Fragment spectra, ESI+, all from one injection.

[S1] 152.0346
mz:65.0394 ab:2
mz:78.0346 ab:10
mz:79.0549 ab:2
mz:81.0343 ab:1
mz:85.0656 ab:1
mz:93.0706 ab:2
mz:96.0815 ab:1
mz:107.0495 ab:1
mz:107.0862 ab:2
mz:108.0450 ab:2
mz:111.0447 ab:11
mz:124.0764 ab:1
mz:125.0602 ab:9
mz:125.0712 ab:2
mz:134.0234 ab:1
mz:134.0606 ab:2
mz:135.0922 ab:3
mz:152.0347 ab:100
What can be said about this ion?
Ion formula probably C7H6NO3+. RT = 311 s

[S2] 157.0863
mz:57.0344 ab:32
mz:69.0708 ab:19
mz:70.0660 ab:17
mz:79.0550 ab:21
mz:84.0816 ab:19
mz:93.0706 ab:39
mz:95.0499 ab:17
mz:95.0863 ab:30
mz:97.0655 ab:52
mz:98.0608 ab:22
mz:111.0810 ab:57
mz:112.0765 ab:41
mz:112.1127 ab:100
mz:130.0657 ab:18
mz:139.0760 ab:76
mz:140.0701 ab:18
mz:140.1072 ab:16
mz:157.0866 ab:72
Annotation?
Losses from the precursor: H2O to 139.0760, CH2O2 to 111.0810, C2H4O2 to 97.0655, CH2O2 + H2O to 93.0706. Small ions: 112.0765 C6H10NO+, 111.0810 C7H11O+, 98.0608 C5H8NO+, 97.0655 C6H9O+, 95.0863 C7H11+, 95.0499 C6H7O+, 93.0706 C7H9+, 84.0816 C5H10N+, 79.0550 C6H7+, 69.0708 C5H9+. Possible markers: 84.0816 (lysine or pipecolate immonium). RT = 311 s

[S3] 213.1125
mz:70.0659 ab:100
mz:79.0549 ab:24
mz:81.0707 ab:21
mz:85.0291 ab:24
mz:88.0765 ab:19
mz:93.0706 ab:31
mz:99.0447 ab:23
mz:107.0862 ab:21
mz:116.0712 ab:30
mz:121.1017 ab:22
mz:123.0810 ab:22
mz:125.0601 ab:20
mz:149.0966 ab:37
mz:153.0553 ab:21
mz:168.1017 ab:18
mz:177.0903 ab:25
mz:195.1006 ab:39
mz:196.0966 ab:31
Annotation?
Losses from the precursor: CH2O2 + H2O to 149.0966, C5H8O4 to 81.0707. Small ions: 153.0553 C8H9O3+, 149.0966 C10H13O+, 125.0601 C7H9O2+, 123.0810 C8H11O+, 121.1017 C9H13+, 107.0862 C8H11+, 99.0447 C5H7O2+, 93.0706 C7H9+, 88.0765 C4H10NO+, 85.0291 C4H5O2+, 81.0707 C6H9+, 79.0549 C6H7+, 70.0659 C4H8N+. Possible markers: 70.0659 (proline immonium). RT = 311 s

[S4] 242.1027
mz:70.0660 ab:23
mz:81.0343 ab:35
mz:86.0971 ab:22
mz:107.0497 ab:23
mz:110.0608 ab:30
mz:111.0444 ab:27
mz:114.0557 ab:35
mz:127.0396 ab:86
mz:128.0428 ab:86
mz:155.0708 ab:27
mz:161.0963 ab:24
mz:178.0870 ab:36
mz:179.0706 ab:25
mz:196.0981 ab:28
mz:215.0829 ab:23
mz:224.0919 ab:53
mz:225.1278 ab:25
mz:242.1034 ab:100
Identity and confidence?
C11H16NO5+; most likely C11H15NO5 as [M+H]+. No structure assigned. (p = 0.81). RT = 312 s.
Peaks: 242.1034 C11H16NO5+ precursor; 196.0981 C10H14NO3+ loss of CH2O2; 179.0706 C10H11O3+ loss of CH5NO2; 178.0870 C10H12NO2+ loss of CH2O2 + H2O; 155.0708 C8H11O3+ loss of C3H5NO2; 127.0396 C6H7O3+; 114.0557 C5H8NO2+; 111.0444 C6H7O2+; 110.0608 C6H8NO+; 107.0497 C7H7O+; 86.0971 C5H12N+; 81.0343 C5H5O+; 70.0660 C4H8N+

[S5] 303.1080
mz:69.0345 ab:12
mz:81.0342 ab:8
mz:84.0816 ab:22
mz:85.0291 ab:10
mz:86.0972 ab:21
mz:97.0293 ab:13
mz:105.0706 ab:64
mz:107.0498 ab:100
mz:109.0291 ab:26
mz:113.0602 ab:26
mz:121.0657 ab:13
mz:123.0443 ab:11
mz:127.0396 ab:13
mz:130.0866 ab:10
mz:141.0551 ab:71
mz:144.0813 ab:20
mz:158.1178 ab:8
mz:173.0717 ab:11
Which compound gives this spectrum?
Losses from the precursor: C6H10O5 to 141.0551, C6H12O6 to 123.0443. Small ions: 144.0813 C10H10N+, 141.0551 C7H9O3+, 130.0866 C6H12NO2+, 127.0396 C6H7O3+, 123.0443 C7H7O2+, 121.0657 C8H9O+, 113.0602 C6H9O2+, 109.0291 C6H5O2+, 107.0498 C7H7O+, 105.0706 C8H9+, 97.0293 C5H5O2+, 86.0972 C5H12N+, 85.0291 C4H5O2+, 84.0816 C5H10N+, 81.0342 C5H5O+. Possible markers: 86.0972 (leucine or isoleucine immonium), 84.0816 (lysine or pipecolate immonium). RT = 312 s

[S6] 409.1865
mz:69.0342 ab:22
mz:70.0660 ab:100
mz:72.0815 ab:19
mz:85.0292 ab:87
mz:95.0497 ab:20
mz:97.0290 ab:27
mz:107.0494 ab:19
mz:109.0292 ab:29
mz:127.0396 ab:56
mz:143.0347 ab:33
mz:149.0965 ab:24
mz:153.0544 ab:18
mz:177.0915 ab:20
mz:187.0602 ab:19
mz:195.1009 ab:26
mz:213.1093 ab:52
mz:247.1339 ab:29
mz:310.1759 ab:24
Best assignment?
Losses from the precursor: C6H10O5 to 247.1339. Small ions: 149.0965 C10H13O+, 143.0347 C6H7O4+, 127.0396 C6H7O3+, 109.0292 C6H5O2+, 107.0494 C7H7O+, 97.0290 C5H5O2+, 95.0497 C6H7O+, 85.0292 C4H5O2+, 72.0815 C4H10N+, 70.0660 C4H8N+, 69.0342 C4H5O+. Possible markers: 70.0660 (proline immonium). RT = 312 s

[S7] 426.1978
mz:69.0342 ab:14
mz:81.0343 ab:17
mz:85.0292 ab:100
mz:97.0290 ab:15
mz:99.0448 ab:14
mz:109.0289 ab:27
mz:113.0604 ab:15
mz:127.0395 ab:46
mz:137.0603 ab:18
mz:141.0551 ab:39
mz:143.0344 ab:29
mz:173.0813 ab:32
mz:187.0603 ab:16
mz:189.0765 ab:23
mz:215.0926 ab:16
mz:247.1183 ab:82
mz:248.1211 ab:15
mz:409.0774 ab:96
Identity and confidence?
C17H32NO11+; most likely C17H28O11 as [M+NH4]+. No structure assigned. (p = 0.89). RT = 313 s.
Peaks: 247.1183 C11H19O6+; 215.0926 C10H15O5+; 189.0765 C8H13O5+; 187.0603 C8H11O5+; 173.0813 C8H13O4+; 143.0344 C6H7O4+; 141.0551 C7H9O3+; 137.0603 C8H9O2+; 127.0395 C6H7O3+; 113.0604 C6H9O2+; 109.0289 C6H5O2+; 99.0448 C5H7O2+; 97.0290 C5H5O2+; 85.0292 C4H5O2+; 81.0343 C5H5O+; 69.0342 C4H5O+

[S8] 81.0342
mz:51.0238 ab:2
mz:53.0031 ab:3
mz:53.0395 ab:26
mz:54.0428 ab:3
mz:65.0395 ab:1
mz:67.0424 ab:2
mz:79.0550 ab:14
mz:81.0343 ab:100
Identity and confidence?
Losses from the precursor: CO to 53.0395, C2H4 to 53.0031. RT = 313 s

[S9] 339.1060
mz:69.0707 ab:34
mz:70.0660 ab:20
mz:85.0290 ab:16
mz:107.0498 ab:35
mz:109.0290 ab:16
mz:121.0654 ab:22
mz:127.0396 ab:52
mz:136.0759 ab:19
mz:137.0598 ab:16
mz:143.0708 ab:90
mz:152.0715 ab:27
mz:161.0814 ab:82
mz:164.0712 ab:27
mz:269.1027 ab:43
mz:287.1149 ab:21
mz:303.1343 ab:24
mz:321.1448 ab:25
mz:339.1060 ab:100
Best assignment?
Small ions: 152.0715 C8H10NO2+, 143.0708 C7H11O3+, 136.0759 C8H10NO+, 127.0396 C6H7O3+, 121.0654 C8H9O+, 109.0290 C6H5O2+, 107.0498 C7H7O+, 85.0290 C4H5O2+, 70.0660 C4H8N+, 69.0707 C5H9+. Possible markers: 136.0759 (tyrosine immonium), 70.0660 (proline immonium). RT = 314 s

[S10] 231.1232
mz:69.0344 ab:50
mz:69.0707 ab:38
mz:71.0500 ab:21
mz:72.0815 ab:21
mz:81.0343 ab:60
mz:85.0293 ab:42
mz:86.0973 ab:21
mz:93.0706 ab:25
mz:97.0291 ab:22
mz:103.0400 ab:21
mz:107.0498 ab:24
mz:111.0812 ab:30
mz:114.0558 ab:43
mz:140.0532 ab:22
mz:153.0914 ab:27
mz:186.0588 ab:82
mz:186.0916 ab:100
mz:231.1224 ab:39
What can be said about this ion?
Losses from the precursor: C6H10O5 to 69.0707. Small ions: 111.0812 C7H11O+, 103.0400 C4H7O3+, 97.0291 C5H5O2+, 93.0706 C7H9+, 86.0973 C5H12N+, 85.0293 C4H5O2+, 81.0343 C5H5O+, 72.0815 C4H10N+, 71.0500 C4H7O+, 69.0707 C5H9+. Possible markers: 86.0973 (leucine or isoleucine immonium). RT = 314 s

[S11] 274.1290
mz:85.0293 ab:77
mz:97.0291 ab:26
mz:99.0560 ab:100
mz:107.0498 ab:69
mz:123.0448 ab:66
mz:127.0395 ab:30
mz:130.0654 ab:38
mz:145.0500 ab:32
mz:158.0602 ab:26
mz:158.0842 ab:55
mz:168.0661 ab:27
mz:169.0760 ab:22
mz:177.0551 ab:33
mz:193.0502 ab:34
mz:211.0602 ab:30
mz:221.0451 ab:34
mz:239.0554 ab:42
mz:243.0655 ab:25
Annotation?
Small ions: 168.0661 C8H10NO3+, 127.0395 C6H7O3+, 123.0448 C7H7O2+, 107.0498 C7H7O+, 99.0560 C4H7N2O+, 97.0291 C5H5O2+, 85.0293 C4H5O2+. RT = 314 s

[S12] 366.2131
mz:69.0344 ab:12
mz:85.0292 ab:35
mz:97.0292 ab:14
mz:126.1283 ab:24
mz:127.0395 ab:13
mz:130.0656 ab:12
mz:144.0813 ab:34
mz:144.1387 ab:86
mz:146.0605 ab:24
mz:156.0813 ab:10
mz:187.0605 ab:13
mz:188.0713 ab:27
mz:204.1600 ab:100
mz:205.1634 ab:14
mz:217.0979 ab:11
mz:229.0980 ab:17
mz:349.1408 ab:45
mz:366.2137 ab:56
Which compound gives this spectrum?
Losses from the precursor: C6H10O5 to 204.1600. Small ions: 156.0813 C11H10N+, 144.1387 C8H18NO+, 144.0813 C10H10N+, 130.0656 C9H8N+, 127.0395 C6H7O3+, 126.1283 C8H16N+, 97.0292 C5H5O2+, 85.0292 C4H5O2+, 69.0344 C4H5O+. RT = 314 s

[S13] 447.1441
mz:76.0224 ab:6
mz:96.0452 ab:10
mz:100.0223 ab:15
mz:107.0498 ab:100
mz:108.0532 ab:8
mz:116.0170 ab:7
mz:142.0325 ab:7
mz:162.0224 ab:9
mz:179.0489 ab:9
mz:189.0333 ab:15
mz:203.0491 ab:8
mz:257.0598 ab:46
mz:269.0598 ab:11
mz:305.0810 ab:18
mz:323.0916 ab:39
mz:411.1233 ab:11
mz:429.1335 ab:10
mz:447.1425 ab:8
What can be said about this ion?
C18H27N2O9S+; most likely C18H26N2O9S as [M+H]+. No structure assigned. (p = 0.81). RT = 315 s.
Peaks: 447.1425 C18H27N2O9S+ precursor; 429.1335 C18H25N2O8S+ loss of H2O; 411.1233 C18H23N2O7S+ loss of 2 H2O; 323.0916 C11H19N2O7S+; 305.0810 C11H17N2O6S+; 269.0598 C11H13N2O4S+; 257.0598 C10H13N2O4S+; 203.0491 C7H11N2O3S+; 189.0333 C6H9N2O3S+; 179.0489 C5H11N2O3S+; 162.0224 C5H8NO3S+; 142.0325 C6H8NOS+; 116.0170 C4H6NOS+; 107.0498 C7H7O+; 100.0223 C4H6NS+; 96.0452 C5H6NO+; 76.0224 C2H6NS+

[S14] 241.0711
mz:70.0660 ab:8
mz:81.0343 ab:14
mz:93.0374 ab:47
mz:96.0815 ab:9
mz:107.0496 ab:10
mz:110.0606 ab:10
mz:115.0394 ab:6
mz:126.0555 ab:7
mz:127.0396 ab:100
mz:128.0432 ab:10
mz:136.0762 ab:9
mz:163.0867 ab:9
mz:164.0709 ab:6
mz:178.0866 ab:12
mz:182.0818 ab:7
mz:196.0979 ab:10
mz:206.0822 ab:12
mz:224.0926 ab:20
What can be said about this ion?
[M+H]+ of C11H12O6; best candidate, uncertain: Eucomic acid, O=C(O)CC(O)(Cc1ccc(O)cc1)C(=O)O. A better scan would help confirm this. (p = 0.58). RT = 315 s.
Chance of each structure for C11H12O6 [M+H]+: Eucomic acid, O=C(O)CC(O)(Cc1ccc(O)cc1)C(=O)O: 58%; 2-hydroxy-2-[2-(4-hydroxyphenyl)ethyl]propanedioic acid, O=C(O)C(O)(CCc1ccc(O)cc1)C(=O)O: 4%; O=C(O)C(Cc1ccc(O)c(CO)c1)C(=O)O: 3%; other: 35%
Peaks: 127.0396 C6H7O3+; 115.0394 C5H7O3+; 107.0496 C7H7O+; 81.0343 C5H5O+

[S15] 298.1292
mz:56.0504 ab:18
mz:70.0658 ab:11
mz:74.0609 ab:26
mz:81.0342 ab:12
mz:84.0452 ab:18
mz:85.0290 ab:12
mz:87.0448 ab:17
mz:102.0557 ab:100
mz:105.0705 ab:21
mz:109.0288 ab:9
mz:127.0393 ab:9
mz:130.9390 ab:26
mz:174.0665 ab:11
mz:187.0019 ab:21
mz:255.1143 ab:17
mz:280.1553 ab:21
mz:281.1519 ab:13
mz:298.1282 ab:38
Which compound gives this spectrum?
Ion formula probably C14H20NO6+. (p = 0.65). RT = 315 s.
Peaks: 298.1282 C14H20NO6+ precursor; 127.0393 C6H7O3+; 109.0288 C6H5O2+; 105.0705 C8H9+; 102.0557 C4H8NO2+; 87.0448 C4H7O2+; 85.0290 C4H5O2+; 84.0452 C4H6NO+; 81.0342 C5H5O+; 74.0609 C3H8NO+; 70.0658 C4H8N+; 56.0504 C3H6N+

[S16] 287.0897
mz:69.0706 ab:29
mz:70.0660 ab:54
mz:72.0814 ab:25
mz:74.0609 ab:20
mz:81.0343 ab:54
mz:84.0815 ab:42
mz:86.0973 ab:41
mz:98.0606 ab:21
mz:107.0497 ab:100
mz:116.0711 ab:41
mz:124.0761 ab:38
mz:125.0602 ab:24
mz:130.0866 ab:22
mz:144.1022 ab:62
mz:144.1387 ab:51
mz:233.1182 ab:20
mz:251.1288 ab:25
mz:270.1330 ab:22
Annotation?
Small ions: 144.1022 C7H14NO2+, 130.0866 C6H12NO2+, 125.0602 C7H9O2+, 124.0761 C7H10NO+, 116.0711 C5H10NO2+, 107.0497 C7H7O+, 98.0606 C5H8NO+, 86.0973 C5H12N+, 84.0815 C5H10N+, 81.0343 C5H5O+, 74.0609 C3H8NO+, 72.0814 C4H10N+, 70.0660 C4H8N+, 69.0706 C5H9+. Possible markers: 86.0973 (leucine or isoleucine immonium), 84.0815 (lysine or pipecolate immonium), 70.0660 (proline immonium). RT = 316 s

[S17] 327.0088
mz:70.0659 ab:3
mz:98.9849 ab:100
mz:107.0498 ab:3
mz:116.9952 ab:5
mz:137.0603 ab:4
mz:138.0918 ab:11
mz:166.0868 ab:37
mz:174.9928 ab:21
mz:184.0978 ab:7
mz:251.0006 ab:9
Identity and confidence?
Ion formula probably C9H19Cl3O4P+. RT = 316 s

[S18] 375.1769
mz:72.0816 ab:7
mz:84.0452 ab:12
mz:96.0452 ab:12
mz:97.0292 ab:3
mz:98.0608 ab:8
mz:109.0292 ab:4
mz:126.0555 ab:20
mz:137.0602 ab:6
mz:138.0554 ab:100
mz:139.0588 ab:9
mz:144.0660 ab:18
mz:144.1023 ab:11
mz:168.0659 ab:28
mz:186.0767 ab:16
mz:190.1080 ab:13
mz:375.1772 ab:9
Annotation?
Ion formula probably C16H27N2O8+. (p = 0.83). RT = 317 s.
Peaks: 375.1772 C16H27N2O8+ precursor; 190.1080 C8H16NO4+; 186.0767 C8H12NO4+; 168.0659 C8H10NO3+; 144.1023 C7H14NO2+; 144.0660 C6H10NO3+; 138.0554 C7H8NO2+; 137.0602 C8H9O2+; 126.0555 C6H8NO2+; 109.0292 C6H5O2+; 98.0608 C5H8NO+; 96.0452 C5H6NO+; 84.0452 C4H6NO+; 72.0816 C4H10N+

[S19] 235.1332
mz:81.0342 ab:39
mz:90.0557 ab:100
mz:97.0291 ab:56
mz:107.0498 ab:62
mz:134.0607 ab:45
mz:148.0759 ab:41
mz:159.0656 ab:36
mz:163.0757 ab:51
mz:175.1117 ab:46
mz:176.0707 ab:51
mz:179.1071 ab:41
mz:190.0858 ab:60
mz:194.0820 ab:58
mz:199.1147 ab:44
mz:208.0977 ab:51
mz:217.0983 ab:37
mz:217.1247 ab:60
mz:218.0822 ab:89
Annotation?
Losses from the precursor: C2H4O2 to 175.1117. Small ions: 107.0498 C7H7O+, 97.0291 C5H5O2+, 81.0342 C5H5O+. RT = 318 s

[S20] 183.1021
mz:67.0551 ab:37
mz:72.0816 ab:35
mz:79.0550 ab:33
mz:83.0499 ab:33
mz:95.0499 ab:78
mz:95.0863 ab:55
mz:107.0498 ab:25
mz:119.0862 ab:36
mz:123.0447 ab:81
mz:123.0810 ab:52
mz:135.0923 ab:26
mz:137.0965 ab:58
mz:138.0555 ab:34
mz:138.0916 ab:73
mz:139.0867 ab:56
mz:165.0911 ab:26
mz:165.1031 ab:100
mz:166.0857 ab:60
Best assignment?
C10H15O3+; most likely C10H14O3 as [M+H]+. No structure assigned. (p = 0.85). RT = 318 s.
Peaks: 165.0911 C10H13O2+ loss of H2O; 137.0965 C9H13O+ loss of CH2O2; 123.0810 C8H11O+ loss of C2H4O2; 123.0447 C7H7O2+ loss of C3H8O; 119.0862 C9H11+ loss of CH2O2 + H2O; 107.0498 C7H7O+ loss of C3H8O2; 95.0863 C7H11+ loss of C3H4O3; 95.0499 C6H7O+ loss of C4H8O2; 83.0499 C5H7O+; 79.0550 C6H7+; 67.0551 C5H7+

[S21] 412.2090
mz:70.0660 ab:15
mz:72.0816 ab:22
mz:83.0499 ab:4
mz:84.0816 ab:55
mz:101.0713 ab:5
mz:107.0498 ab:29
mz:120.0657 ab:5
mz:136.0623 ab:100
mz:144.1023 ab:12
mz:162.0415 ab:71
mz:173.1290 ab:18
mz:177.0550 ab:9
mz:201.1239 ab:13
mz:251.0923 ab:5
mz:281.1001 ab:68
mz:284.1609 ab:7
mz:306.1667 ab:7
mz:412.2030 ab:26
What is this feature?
Small ions: 173.1290 C8H17N2O2+, 162.0415 C6H4N5O+, 144.1023 C7H14NO2+, 136.0623 C5H6N5+, 107.0498 C7H7O+, 101.0713 C4H9N2O+, 84.0816 C5H10N+, 72.0816 C4H10N+, 70.0660 C4H8N+. Possible markers: 136.0623 (protonated adenine), 84.0816 (lysine or pipecolate immonium), 70.0660 (proline immonium). RT = 318 s

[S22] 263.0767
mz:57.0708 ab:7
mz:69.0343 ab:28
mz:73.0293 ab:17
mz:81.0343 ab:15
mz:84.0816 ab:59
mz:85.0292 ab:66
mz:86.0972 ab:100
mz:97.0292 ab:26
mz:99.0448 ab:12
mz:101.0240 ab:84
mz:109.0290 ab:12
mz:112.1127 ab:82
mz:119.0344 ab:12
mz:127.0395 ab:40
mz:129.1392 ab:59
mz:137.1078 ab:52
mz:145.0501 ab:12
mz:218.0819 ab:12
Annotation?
Losses from the precursor: C6H10O5 to 101.0240. Small ions: 145.0501 C6H9O4+, 127.0395 C6H7O3+, 119.0344 C4H7O4+, 109.0290 C6H5O2+, 101.0240 C4H5O3+, 99.0448 C5H7O2+, 97.0292 C5H5O2+, 85.0292 C4H5O2+, 84.0816 C5H10N+, 81.0343 C5H5O+, 73.0293 C3H5O2+, 69.0343 C4H5O+. Possible markers: 84.0816 (lysine or pipecolate immonium). RT = 319 s

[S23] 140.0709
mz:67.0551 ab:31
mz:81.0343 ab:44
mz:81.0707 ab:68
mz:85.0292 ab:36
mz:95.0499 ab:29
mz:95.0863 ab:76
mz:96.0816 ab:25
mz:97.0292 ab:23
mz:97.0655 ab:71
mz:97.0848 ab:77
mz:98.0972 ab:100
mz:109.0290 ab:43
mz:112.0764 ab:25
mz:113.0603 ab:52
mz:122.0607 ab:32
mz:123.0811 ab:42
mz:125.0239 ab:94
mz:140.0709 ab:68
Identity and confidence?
Composition C7H10NO2+; not identified further. (p = 0.99). RT = 319 s.
Peaks: 140.0709 C7H10NO2+ precursor; 122.0607 C7H8NO+ loss of H2O; 113.0603 C6H9O2+ loss of HCN; 112.0764 C6H10NO+ loss of CO; 109.0290 C6H5O2+ loss of CH5N; 97.0655 C6H9O+ loss of HNCO; 97.0292 C5H5O2+ loss of C2H5N; 96.0816 C6H10N+ loss of CO2; 95.0499 C6H7O+ loss of CH3NO; 85.0292 C4H5O2+ loss of C3H5N; 81.0707 C6H9+ loss of CHNO2; 81.0343 C5H5O+ loss of C2H5NO; 67.0551 C5H7+ loss of C2H3NO2

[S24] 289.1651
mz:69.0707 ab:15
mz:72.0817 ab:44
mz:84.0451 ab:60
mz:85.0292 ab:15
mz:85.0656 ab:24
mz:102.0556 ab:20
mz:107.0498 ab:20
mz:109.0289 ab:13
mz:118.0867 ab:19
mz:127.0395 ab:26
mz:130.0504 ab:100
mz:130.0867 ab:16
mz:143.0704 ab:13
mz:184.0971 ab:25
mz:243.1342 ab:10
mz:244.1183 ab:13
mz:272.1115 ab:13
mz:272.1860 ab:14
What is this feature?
Small ions: 130.0867 C6H12NO2+, 127.0395 C6H7O3+, 118.0867 C5H12NO2+, 102.0556 C4H8NO2+, 85.0656 C5H9O+, 85.0292 C4H5O2+, 84.0451 C4H6NO+, 69.0707 C5H9+. Possible markers: 84.0451 (glutamate or glutamine fragment). RT = 319 s

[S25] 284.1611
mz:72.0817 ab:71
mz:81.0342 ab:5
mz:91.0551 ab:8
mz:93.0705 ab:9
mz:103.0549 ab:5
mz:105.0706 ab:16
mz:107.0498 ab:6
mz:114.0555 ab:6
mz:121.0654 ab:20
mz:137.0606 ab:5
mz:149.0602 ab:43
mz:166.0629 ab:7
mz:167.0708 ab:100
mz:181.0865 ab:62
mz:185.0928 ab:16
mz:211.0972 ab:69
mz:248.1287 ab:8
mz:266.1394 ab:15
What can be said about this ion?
Formula candidates: C13H22N3O4+ (score 0.70, explains 87%). The first would be C13H21N3O4 as [M+H]+. Under C13H22N3O4+: fragment formulas: 211.0972 C11H15O4+, 185.0928 C8H13N2O3+, 181.0865 C10H13O3+, 167.0708 C9H11O3+, 166.0629 C7H8N3O2+, 149.0602 C9H9O2+, 137.0606 C8H9O2+, 121.0654 C8H9O+, 114.0555 C5H8NO2+, 107.0498 C7H7O+, 105.0706 C8H9+, 103.0549 C8H7+, 93.0705 C7H9+, 91.0551 C7H7+, 81.0342 C5H5O+, 72.0817 C4H10N+. RT = 319 s

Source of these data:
Organism or sample type: Cyrtopodium glutiniferum
Acquired on: Q Exactive Plus
Preparation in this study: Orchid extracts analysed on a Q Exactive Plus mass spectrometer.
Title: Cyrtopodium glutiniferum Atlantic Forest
